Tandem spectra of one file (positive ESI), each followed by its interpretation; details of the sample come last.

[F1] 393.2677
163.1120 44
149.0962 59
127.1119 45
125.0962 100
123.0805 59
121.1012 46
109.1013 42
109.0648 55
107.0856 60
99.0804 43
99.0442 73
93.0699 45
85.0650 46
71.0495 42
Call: Ranked ion formulas (unconfirmed): C20H41O5S+ 0.81. Top candidate: [M+H]+ of C20H40O5S. Under C20H41O5S+: main product ions: 163.1120 C11H15O+, 127.1119 C8H15O+, 109.1013 C8H13+, 109.0648 C7H9O+, 107.0856 C8H11+, 99.0804 C6H11O+, 99.0442 C5H7O2+, 93.0699 C7H9+, 85.0650 C5H9O+, 71.0495 C4H7O+. RT = 4.3 min

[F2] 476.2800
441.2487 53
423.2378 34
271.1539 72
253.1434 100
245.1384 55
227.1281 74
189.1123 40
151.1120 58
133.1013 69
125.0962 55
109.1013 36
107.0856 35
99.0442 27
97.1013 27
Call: Fragments with one fitting formula: 109.1013 C8H13+, 107.0856 C8H11+, 97.1013 C7H13+. RT = 4.3 min

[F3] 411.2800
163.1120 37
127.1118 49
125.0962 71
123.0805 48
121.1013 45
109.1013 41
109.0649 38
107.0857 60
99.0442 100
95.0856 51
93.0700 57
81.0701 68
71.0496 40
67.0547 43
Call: Fragments with one fitting formula: 109.1013 C8H13+, 107.0857 C8H11+, 95.0856 C7H11+, 93.0700 C7H9+, 81.0701 C6H9+, 71.0496 C4H7O+, 67.0547 C5H7+. RT = 4.3 min

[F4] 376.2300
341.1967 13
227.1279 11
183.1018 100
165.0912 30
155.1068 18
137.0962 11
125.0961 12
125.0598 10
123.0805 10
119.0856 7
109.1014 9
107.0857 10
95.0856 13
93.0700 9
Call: Ranked ion formulas (unconfirmed): C16H35NNaO7+ 0.78. Top candidate: [M+Na]+ of C16H35NO7. Under C16H35NNaO7+: fragment formulas: 183.1018 C10H15O3+, 165.0912 C10H13O2+, 155.1068 C9H15O2+, 137.0962 C9H13O+, 125.0598 C7H9O2+, 119.0856 C9H11+, 109.1014 C8H13+, 107.0857 C8H11+, 95.0856 C7H11+, 93.0700 C7H9+. RT = 4.3 min

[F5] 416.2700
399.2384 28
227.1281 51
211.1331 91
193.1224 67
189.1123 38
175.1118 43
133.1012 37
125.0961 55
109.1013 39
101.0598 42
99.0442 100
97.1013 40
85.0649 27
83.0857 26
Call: Fragments with one fitting formula: 109.1013 C8H13+, 97.1013 C7H13+, 83.0857 C6H11+. RT = 4.3 min

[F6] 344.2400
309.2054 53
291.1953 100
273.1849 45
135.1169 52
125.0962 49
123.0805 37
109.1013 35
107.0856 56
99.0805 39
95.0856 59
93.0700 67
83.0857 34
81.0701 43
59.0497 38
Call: Fragments with one fitting formula: 135.1169 C10H15+, 109.1013 C8H13+, 107.0856 C8H11+, 95.0856 C7H11+, 93.0700 C7H9+, 83.0857 C6H11+, 81.0701 C6H9+, 59.0497 C3H7O+. RT = 4.3 min

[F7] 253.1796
253.1800 69 C15H25O3+ precursor
235.1695 84 C15H23O2+ (loss of H2O)
235.1331 100
133.1012 59
125.0598 49 C7H9O2+
121.1013 41
109.1013 56 C8H13+
109.0286 94 C6H5O2+
107.0857 60 C8H11+
97.0650 41 C6H9O+
95.0857 83 C7H11+
93.0700 57 C7H9+
81.0701 70 C6H9+
69.0703 64 C5H9+
Call: C15H25O3+; most likely C15H24O3 as [M+H]+. No structure assigned. (p = 0.82). RT = 4.3 min

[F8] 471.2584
453.2483 17 C24H37O8+ (loss of H2O)
283.1538 14 C15H23O5+
245.1384 47 C12H21O5+
227.1281 100 C12H19O4+
189.1123 31 C9H17O4+
181.1224 8 C11H17O2+
163.1119 34 C11H15O+
145.1013 10 C11H13+
135.1168 19 C10H15+
125.0962 36
107.0856 12 C8H11+
97.1013 21 C7H13+
95.0856 10 C7H11+
93.0700 9 C7H9+
Call: C24H39O9+; most likely C24H38O9 as [M+H]+. No structure assigned. (p = 0.83). RT = 4.3 min

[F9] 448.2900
413.2538 50 C22H37O7+ (loss of H2O + NH3)
245.1384 100 C12H21O5+
243.1592 64 C13H23O4+
227.1281 95 C12H19O4+
189.1122 54 C9H17O4+
187.1330 39 C10H19O3+
171.1018 12 C9H15O3+
133.1012 18
125.0961 48
123.1169 43 C9H15+
107.0856 11 C8H11+
97.1013 28 C7H13+
83.0857 15 C6H11+
81.0701 17 C6H9+
Call: Ion formula probably C22H42NO8+. RT = 4.3 min

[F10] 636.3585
415.2333 39 C21H35O8+
413.2174 35 C21H33O8+
397.2223 14 C21H33O7+
245.1385 25 C12H21O5+
227.1281 100 C12H19O4+
213.1122 13 C11H17O4+
189.1122 67 C9H17O4+
151.0755 22 C9H11O2+
125.0962 72
123.0805 21
107.0857 19 C8H11+
97.1013 44 C7H13+
95.0856 15 C7H11+
83.0857 15 C6H11+
Call: Ion formula probably C30H54NO13+. RT = 4.3 min

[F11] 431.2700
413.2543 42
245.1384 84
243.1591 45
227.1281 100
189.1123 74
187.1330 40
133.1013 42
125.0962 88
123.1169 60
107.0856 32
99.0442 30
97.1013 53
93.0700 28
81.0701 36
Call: Fragments with one fitting formula: 123.1169 C9H15+, 107.0856 C8H11+, 97.1013 C7H13+, 93.0700 C7H9+, 81.0701 C6H9+. RT = 4.3 min

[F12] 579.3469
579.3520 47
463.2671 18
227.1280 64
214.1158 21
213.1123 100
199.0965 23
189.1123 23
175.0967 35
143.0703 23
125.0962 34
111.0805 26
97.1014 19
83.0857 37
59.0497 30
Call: Fragments with one fitting formula: 97.1014 C7H13+, 83.0857 C6H11+, 59.0497 C3H7O+. RT = 4.4 min

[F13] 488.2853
453.2484 23 C24H37O8+ (loss of H2O + NH3)
283.1537 20 C15H23O5+
245.1384 65 C12H21O5+
227.1281 100 C12H19O4+
189.1122 29 C9H17O4+
181.1225 6 C11H17O2+
171.1017 8 C9H15O3+
163.1119 27 C11H15O+
145.1012 6 C11H13+
135.1168 14 C10H15+
125.0962 26
107.0856 8 C8H11+
97.1013 14 C7H13+
95.0856 6 C7H11+
Call: C24H42NO9+; most likely C24H38O9 as [M+NH4]+. No structure assigned. Another ion of the same compound would help confirm this. (p = 0.73). RT = 4.4 min

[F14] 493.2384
493.2398 100 C24H38NaO9+ precursor
305.1355 22 C15H22NaO5+
267.1204 4 C12H20NaO5+
249.1098 67 C12H18NaO4+
227.1278 4 C12H19O4+
189.1125 7 C9H17O4+
163.1117 5 C11H15O+
125.0962 13
107.0856 6 C8H11+
99.0442 5 C5H7O2+
97.1013 6 C7H13+
95.0856 4 C7H11+
93.0700 4 C7H9+
81.0701 4 C6H9+
Call: C24H38NaO9+; most likely C24H38O9 as [M+Na]+. No structure assigned. (p = 0.85). RT = 4.4 min

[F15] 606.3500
245.1382 48 C12H21O5+
227.1281 100 C12H19O4+
189.1122 57 C9H17O4+
143.1068 27 C8H15O2+
139.0754 50 C8H11O2+
125.0962 81
111.0805 20 C7H11O+
107.0857 25 C8H11+
97.1012 41 C7H13+
95.0856 20 C7H11+
93.0700 24 C7H9+
83.0857 21 C6H11+
81.0701 21 C6H9+
59.0497 38 C3H7O+
Call: Ion formula probably C29H52NO12+. RT = 4.4 min

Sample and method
Source: Homo sapiens
Acquired on: Q Exactive
Preparation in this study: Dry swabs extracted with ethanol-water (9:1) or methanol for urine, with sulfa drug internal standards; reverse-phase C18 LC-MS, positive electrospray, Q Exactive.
Clinical group: healthy
Extract: ethanol-water (9:1)
Method: C18 positive ESI, Q Exactive
Material: oral cavity
Dataset: Amerindians UrbanizationGradient
